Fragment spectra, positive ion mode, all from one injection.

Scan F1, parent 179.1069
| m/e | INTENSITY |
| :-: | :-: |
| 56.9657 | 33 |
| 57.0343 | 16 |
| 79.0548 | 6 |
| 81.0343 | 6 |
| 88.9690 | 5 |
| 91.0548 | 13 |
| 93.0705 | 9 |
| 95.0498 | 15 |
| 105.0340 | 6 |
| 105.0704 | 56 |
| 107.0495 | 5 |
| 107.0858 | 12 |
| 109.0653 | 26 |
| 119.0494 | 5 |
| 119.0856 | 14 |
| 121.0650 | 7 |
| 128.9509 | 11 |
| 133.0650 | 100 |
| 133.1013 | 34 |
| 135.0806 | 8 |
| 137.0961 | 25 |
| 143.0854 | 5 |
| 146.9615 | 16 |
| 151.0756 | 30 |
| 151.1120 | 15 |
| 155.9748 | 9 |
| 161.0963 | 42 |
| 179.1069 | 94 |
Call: Losses from the precursor: H2O to 161.0963, C2H4 to 151.0756, CH2O2 to 133.1013, C2H6O to 133.0650. C11H15O2+; most likely C11H14O2 as [M+H]+. No structure assigned. Estimated probability 0.73. tR 180 s.
Ranked candidates: Loliolide, CC1(C)CC(O)CC2(C)OC(=O)C=C12 as [M+H-H2O]+: 19%; 4a,7-dimethyl-6,8a-dihydro-5H-chromen-2-one, CC1=CC2OC(=O)C=CC2(C)CC1 as [M+H]+: 4%; something else: 77%

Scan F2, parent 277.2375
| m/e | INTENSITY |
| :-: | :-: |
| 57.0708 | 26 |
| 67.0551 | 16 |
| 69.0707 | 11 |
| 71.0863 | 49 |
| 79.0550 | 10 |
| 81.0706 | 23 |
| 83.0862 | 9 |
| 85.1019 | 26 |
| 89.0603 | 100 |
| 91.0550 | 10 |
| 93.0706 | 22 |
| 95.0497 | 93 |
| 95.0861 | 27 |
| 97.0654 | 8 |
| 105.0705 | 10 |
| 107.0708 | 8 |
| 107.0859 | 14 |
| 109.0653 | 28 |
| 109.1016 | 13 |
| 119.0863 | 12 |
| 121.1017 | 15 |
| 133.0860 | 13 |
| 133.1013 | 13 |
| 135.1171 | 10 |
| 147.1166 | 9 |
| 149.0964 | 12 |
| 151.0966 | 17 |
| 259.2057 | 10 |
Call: [M+H]+ of C15H32O4; best candidate, uncertain: 2-[2-(2-nonoxyethoxy)ethoxy]ethanol, CCCCCCCCCOCCOCCOCCO. Class: Organooxygen compounds. Estimated probability 0.62. tR 352 s.
Ranked candidates for C15H32O4 [M+H]+: 2-[2-(2-nonoxyethoxy)ethoxy]ethanol, CCCCCCCCCOCCOCCOCCO: 62%; something else: 38%

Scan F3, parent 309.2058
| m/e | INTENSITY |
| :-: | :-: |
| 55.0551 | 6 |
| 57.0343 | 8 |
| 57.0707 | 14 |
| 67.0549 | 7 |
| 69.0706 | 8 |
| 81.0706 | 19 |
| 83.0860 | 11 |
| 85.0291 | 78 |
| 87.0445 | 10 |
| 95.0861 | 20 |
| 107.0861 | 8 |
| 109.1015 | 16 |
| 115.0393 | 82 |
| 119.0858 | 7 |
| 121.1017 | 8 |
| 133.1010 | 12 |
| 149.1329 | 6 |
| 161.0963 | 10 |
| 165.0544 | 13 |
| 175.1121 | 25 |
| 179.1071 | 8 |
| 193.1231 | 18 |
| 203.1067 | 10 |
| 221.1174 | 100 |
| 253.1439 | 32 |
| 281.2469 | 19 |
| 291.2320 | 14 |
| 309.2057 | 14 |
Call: Losses from the precursor: C4H8 to 253.1439. C18H29O4+; most likely C18H28O4 as [M+H]+. No structure assigned. Estimated probability 0.80. tR 381 s.

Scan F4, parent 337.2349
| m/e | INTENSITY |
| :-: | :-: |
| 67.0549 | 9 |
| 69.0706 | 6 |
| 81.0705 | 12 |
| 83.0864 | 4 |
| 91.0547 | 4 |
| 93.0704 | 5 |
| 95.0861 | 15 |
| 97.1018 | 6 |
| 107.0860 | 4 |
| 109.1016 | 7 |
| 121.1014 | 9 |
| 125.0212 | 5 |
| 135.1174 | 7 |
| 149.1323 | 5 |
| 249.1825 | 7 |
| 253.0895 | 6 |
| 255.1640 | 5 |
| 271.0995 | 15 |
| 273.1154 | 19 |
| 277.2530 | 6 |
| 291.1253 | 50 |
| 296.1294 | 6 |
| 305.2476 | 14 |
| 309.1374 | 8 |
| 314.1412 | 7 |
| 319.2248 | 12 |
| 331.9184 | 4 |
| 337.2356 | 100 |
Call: Losses from the precursor: H2O to 319.2248. Composition C18H34NaO4+; not identified further. Another ion of the same compound would help confirm this. tR 405 s.

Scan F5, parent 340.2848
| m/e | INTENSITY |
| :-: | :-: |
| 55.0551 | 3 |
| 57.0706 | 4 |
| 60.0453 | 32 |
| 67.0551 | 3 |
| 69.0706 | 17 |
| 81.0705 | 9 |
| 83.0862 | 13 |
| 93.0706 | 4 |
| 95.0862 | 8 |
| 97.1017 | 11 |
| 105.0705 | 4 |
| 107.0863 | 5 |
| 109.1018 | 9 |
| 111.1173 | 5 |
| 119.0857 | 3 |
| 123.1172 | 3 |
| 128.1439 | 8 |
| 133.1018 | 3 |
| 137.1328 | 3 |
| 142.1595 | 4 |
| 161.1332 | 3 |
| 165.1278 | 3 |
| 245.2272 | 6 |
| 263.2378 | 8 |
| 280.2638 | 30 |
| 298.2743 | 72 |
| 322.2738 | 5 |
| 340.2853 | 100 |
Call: Losses from the precursor: C2H2O to 298.2743, C2H4O2 to 280.2638. C20H38NO3+; most likely C20H37NO3 as [M+H]+. No structure assigned. Class: Fatty Acyls. Estimated probability 0.79. tR 434 s.

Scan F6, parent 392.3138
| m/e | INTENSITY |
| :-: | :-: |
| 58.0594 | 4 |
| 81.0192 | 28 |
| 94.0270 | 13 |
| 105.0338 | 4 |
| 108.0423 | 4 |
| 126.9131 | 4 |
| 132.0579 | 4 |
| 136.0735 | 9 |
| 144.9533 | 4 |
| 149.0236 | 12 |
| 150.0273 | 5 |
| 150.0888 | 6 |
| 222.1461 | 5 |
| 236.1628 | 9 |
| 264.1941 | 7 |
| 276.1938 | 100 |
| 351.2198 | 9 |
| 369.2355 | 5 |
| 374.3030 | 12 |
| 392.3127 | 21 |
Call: C22H43NNaO3+; most likely C22H43NO3 as [M+Na]+. No structure assigned. Estimated probability 0.76. tR 442 s.

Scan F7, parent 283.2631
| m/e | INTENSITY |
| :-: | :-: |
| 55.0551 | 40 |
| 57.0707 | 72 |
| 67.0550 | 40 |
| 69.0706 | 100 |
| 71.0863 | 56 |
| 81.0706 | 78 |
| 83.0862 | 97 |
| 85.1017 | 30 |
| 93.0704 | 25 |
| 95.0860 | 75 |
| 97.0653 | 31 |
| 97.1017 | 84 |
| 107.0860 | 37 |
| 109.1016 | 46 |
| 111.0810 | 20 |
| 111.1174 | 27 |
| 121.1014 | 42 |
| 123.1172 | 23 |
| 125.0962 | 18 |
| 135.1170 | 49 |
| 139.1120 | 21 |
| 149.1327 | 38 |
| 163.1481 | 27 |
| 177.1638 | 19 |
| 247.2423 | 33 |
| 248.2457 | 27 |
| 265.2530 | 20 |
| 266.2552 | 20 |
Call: Losses from the precursor: H2O to 265.2530, 2 H2O to 247.2423. Composition C18H35O2+; not identified further. Class: Fatty Acyls. Estimated probability 1.00. tR 471 s.

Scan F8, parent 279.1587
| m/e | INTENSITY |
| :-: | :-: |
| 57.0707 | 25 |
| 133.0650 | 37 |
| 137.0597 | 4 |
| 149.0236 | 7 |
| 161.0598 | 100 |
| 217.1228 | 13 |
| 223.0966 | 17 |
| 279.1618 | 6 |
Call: Losses from the precursor: C4H8 to 223.0966. C16H23O4+; most likely C16H22O4 as [M+H]+. No structure assigned. Estimated probability 0.78. tR 480 s.

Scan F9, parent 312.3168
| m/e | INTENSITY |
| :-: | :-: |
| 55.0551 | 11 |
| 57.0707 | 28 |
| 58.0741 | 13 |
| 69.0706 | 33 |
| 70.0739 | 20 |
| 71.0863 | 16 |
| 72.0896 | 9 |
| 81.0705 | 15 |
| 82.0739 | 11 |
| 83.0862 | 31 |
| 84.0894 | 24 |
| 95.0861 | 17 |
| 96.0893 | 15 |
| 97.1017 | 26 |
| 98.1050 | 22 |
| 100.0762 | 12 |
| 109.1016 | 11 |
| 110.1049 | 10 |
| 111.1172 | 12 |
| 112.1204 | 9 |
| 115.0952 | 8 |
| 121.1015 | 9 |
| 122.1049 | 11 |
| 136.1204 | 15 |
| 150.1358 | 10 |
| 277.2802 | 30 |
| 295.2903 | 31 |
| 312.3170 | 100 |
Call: Losses from the precursor: NH3 to 295.2903, H2O + NH3 to 277.2802. By mass alone: 97.1017 C7H13+, 95.0861 C7H11+, 83.0862 C6H11+, 71.0863 C5H11+, 69.0706 C5H9+. No formula scored well. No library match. tR 510 s.

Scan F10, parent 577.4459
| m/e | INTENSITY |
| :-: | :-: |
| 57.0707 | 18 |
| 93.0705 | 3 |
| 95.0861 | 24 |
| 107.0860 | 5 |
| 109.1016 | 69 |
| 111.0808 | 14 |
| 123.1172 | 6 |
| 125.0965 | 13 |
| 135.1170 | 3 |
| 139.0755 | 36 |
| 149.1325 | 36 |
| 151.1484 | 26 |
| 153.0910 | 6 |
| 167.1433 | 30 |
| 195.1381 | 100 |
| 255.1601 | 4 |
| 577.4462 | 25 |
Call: Tentative composition C35H61O6+. Estimated probability 0.76. tR 575 s.

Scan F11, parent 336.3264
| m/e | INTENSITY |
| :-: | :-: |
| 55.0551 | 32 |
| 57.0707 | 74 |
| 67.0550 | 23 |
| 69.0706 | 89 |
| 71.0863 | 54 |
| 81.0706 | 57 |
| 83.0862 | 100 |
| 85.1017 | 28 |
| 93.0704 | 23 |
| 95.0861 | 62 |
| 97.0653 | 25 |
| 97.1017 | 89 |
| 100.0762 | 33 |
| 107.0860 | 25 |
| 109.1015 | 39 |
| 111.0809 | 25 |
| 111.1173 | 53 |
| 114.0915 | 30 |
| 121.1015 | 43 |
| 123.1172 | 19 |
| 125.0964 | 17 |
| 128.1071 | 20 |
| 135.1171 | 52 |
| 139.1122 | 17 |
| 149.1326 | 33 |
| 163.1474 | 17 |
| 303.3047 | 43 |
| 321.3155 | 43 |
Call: A weak lead: FA 22:2 amide, C22H41NO, [M+H]+. Estimated probability 0.87. tR 579 s.

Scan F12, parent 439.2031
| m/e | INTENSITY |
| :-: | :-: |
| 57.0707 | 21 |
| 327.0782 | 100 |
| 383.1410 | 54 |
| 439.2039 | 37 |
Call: Losses from the precursor: C4H8 to 383.1410. C26H32O4P+; most likely C26H31O4P as [M+H]+. No structure assigned. tR 633 s.

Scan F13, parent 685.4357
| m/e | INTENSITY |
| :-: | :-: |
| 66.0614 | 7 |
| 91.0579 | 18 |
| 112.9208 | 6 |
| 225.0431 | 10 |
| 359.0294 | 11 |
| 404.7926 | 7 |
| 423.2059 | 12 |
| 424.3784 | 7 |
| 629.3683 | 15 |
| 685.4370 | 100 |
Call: Composition C42H63NaO4P+; not identified further. Another ion of the same compound would help confirm this. tR 650 s.

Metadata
Species: Homo sapiens
Mass spectrometer: Q Exactive
Material: cerebrospinal fluid
Method: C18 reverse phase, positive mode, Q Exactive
Extract: methanol-water (4:1)
Clinical group: healthy
Title: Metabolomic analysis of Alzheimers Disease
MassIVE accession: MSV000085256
